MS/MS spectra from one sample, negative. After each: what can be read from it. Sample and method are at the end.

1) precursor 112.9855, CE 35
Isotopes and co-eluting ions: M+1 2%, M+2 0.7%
60.0136,4 68.9955,100(CF3- (loss of CO2)) 69.0343,8 84.9904,5(CF3O- (loss of CO)) 104.0461,4
Identity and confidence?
Likely Trifluoroacetic acid, O=C(O)C(F)(F)F (C2HF3O2, [M-H]-). It comes off at 121 s.
Chance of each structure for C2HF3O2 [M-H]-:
Trifluoroacetic acid, O=C(O)C(F)(F)F (0.81)
other (0.19)

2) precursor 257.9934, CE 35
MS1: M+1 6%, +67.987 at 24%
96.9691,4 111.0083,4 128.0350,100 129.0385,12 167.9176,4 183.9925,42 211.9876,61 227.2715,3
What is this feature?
Formula candidates: C5H10NO7P2-, score 0.76. Assuming C5H10NO7P2-: peaks explained: 211.9876 C4H8NO5P2-, 183.9925 C3H8NO4P2-, 128.0350 C5H6NO3-. Mass differences fit CH2O2 to 211.9876, C2H2O3 to 183.9925. It comes off at 123 s.

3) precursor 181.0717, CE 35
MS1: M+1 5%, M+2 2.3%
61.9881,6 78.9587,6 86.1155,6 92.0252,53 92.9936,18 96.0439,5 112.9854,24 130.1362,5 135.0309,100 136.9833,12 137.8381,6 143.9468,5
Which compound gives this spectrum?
Best ion formula, uncertain: C6H13O6-. This scan alone may not settle the call. Much of the strong signal is not assigned to this ion. It comes off at 123 s.

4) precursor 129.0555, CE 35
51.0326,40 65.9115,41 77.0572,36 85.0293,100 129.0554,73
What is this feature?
Best ion formula, uncertain: C6H9O3-. The spectrum may be mixed. It comes off at 124 s.

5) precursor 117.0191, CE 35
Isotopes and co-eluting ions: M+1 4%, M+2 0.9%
73.0292,100(C3H5O2- (loss of CO2)) 99.0084,7(C4H3O3- (loss of H2O)) 99.9255,57 117.0190,16(C4H5O4- (precursor))
What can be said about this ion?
Likely Succinic acid, O=C(O)CCC(=O)O (C4H6O4, [M-H]-). It comes off at 127 s.
Chance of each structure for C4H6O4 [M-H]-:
Succinic acid, O=C(O)CCC(=O)O (0.75)
other (0.25)

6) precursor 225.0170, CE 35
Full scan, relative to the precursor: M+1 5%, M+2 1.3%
58.8955,30 59.0136,100(C2H3O2-) 71.0136,54(C3H3O2-) 78.9589,35(O3P-) 86.9820,29 89.0242,97(C3H5O3-) 95.9383,28 123.1588,28 127.1244,32 130.0440,29 135.9014,36 181.2215,28
Which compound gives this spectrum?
Best ion formula, uncertain: C6H10O7P-. This scan alone may not settle the call. It comes off at 128 s.

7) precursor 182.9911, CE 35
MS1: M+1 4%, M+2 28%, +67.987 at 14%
71.0135,71(C3H3O2-) 73.9202,4 115.0034,100(C4H3O4- (loss of CHNaO2)) 153.0699,4 153.8558,3
What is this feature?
[M-H+HCOONa]- of C4H4O4; best candidate, uncertain: Fumaric acid, O=C(O)C=CC(=O)O. This ion alone may not settle the call. It comes off at 128 s.

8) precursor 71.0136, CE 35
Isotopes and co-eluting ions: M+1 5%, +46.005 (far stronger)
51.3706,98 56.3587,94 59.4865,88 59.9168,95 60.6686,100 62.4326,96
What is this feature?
Ion formula C3H3O2-; adduct and structure open. This ion alone may not settle the call. Much of the strong signal is not assigned to this ion. It comes off at 128 s.

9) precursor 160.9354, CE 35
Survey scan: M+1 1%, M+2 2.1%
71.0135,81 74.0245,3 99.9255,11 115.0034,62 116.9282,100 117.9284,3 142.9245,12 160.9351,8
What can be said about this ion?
Likely iron adduct ion: FeCH3N3OS-. It comes off at 133 s.

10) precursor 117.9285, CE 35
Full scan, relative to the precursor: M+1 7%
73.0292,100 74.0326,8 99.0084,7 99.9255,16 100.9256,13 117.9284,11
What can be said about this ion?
Reads as inorganic or metal-containing ion. This scan alone may not settle the call. It comes off at 134 s.

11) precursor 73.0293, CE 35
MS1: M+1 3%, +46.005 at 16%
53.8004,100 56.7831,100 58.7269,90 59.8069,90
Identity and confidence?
Ion formula C3H5O2-; adduct and structure open. May be an in-source fragment. Much of the strong signal is not assigned to this ion. It comes off at 134 s.

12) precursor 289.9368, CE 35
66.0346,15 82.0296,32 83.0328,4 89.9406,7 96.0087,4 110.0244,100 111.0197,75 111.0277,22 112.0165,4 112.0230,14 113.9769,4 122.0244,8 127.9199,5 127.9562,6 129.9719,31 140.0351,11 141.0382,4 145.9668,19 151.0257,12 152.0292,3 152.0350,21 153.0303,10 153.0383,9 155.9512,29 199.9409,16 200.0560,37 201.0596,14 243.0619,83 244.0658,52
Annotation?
Reads as inorganic or metal-containing ion. This scan alone may not settle the call. The spectrum may be mixed. It comes off at 135 s.

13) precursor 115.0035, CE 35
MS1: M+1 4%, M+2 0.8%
71.0135,100(C3H3O2- (loss of CO2)) 97.9310,21 115.0033,11(C4H3O4- (precursor))
Best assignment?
Best ion formula, uncertain: C4H3O4-. May be an in-source fragment. It comes off at 136 s.

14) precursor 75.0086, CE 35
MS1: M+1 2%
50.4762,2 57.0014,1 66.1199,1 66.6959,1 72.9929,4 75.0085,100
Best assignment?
Ion formula C2H3O3-; adduct and structure open. This scan alone may not settle the call. It comes off at 137 s.

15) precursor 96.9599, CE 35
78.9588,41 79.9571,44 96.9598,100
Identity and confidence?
Ion formula HO4S-; adduct and structure open. May be an in-source fragment. It comes off at 137 s.

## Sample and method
Organism: Homo sapiens
Mass spectrometer: Thermo Fusion Tribrid Orbitrap
Clinical group: ulcerative colitis
Material: colon biopsy
Treatment: before FMT-AID
Sample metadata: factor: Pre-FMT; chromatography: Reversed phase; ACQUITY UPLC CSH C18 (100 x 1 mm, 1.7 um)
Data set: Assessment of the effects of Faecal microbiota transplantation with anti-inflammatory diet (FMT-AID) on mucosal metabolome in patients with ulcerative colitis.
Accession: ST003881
